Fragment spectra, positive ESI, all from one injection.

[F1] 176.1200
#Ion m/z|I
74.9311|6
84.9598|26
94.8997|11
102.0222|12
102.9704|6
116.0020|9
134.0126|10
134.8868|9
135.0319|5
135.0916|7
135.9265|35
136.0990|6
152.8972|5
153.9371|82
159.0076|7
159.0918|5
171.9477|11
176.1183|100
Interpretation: Likely inorganic or metal-containing ion. This scan alone may not settle the call. RT 8.1 min.

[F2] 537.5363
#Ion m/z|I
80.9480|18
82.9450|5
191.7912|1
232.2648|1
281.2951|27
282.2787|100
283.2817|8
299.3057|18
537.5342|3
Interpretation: Tentatively N-[2-(hexadecanoylamino)ethyl]hexadecanamide, CCCCCCCCCCCCCCCC(=O)NCCNC(=O)CCCCCCCCCCCCCCC or a related isomer (C34H68N2O2, [M+H]+). Class: Fatty Acyls. RT 8.1 min.
Structure candidates for C34H68N2O2 [M+H]+, most likely first: N-[2-(hexadecanoylamino)ethyl]hexadecanamide, CCCCCCCCCCCCCCCC(=O)NCCNC(=O)CCCCCCCCCCCCCCC (0.67) | none of these (0.33)

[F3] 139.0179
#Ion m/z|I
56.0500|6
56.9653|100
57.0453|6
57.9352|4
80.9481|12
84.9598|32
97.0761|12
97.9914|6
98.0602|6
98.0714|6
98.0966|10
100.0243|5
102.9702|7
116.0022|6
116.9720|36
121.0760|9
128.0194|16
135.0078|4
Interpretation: Likely inorganic or metal-containing ion. This scan alone may not settle the call. RT 8.1 min.

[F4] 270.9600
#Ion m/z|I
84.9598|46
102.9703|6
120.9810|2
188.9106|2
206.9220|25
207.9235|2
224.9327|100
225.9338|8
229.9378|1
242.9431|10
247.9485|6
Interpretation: Likely inorganic or metal-containing ion. RT 8.2 min.

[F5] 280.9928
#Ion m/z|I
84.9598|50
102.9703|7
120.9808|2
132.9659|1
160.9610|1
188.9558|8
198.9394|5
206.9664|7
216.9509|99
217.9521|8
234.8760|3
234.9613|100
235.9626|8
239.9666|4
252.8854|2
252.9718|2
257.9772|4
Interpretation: Likely inorganic or metal-containing ion. RT 8.2 min.

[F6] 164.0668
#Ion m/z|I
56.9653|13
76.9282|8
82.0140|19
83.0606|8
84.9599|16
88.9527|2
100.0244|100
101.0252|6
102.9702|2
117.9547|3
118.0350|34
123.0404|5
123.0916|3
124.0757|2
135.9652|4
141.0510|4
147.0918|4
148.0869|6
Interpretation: Likely magnesium adduct ion: MgC6H10N3O+. RT 8.2 min.

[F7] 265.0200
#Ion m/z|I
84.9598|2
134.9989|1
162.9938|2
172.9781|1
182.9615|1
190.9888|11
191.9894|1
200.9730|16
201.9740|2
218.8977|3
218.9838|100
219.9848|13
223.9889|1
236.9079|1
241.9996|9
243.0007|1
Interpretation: Likely inorganic or metal-containing ion. RT 8.2 min.

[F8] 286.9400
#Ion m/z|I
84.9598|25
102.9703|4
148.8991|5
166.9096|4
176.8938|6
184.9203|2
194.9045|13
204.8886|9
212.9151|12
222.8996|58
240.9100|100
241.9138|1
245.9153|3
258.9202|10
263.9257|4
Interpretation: Likely inorganic or metal-containing ion. RT 8.2 min.

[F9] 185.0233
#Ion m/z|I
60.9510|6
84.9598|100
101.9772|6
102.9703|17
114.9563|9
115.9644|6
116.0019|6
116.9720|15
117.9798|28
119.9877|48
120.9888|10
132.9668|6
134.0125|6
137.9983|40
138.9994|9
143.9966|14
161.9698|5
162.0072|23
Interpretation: Likely inorganic or metal-containing ion. RT 8.2 min.

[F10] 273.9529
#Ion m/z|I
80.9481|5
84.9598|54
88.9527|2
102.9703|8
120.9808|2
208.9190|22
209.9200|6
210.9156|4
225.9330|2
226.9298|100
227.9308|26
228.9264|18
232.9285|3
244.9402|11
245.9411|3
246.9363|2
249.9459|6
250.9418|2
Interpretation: Likely inorganic or metal-containing ion. RT 8.2 min.

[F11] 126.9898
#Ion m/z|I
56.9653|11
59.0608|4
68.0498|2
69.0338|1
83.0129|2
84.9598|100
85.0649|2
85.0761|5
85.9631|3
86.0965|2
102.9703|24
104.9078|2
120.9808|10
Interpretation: Likely inorganic or metal-containing ion. RT 8.2 min.

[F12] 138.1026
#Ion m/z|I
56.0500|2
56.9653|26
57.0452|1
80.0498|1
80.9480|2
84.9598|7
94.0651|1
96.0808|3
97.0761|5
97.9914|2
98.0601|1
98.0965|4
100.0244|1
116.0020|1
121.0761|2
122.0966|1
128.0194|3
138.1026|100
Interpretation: Fragments: 98.0965 C6H12N+, 97.0761 C5H9N2+. C7H12N3+; most likely C7H11N3 as [M+H]+. No structure assigned. RT 8.2 min.

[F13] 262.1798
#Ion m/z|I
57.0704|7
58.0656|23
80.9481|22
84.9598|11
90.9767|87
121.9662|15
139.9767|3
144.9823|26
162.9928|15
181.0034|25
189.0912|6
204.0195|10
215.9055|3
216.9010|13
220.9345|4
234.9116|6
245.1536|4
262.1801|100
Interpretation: Best ion formula, uncertain: C16H24NO2+. This scan alone may not settle the call. Much of the strong signal is not assigned to this ion. RT 8.2 min.

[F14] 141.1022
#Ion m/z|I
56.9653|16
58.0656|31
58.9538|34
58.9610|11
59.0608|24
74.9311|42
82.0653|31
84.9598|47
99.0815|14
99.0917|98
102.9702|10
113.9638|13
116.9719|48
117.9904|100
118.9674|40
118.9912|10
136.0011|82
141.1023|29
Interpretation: C7H13N2O+; most likely C7H12N2O as [M+H]+. No structure assigned. Much of the strong signal is not assigned to this ion. RT 8.2 min.

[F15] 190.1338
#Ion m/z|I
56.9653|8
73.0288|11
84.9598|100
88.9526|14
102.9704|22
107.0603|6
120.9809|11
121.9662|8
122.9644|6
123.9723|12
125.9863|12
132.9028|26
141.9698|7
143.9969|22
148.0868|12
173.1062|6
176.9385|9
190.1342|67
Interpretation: Best ion formula, uncertain: C11H16N3+. The call may need more than this one scan. Much of the strong signal is not assigned to this ion. RT 8.2 min.

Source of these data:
Source given for the study: environmental samples
MS platform: Q Exactive
Preparation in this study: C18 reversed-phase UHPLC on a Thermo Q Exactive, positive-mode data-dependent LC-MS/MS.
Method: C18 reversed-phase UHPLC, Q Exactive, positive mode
Dataset: EMP 500 Metabolomics
Tags: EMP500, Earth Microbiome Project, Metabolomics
